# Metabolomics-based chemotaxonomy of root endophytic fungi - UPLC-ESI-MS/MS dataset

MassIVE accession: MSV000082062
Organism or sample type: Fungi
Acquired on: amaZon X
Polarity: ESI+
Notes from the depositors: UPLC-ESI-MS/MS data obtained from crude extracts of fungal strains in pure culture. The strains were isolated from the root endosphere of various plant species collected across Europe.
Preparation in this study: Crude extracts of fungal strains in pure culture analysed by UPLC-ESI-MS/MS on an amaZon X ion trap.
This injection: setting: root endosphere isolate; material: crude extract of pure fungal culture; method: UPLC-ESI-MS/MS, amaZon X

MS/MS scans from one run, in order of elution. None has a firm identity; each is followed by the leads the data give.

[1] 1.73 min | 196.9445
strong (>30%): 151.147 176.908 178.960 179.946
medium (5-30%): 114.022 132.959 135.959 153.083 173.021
Reads as inorganic or metal-containing ion.

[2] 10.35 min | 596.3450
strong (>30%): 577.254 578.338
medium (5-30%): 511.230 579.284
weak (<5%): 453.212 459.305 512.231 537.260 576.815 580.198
C31H50NO10+; most likely C31H49NO10 as [M+H]+. No structure assigned. Much of the strong signal is not assigned to this ion.
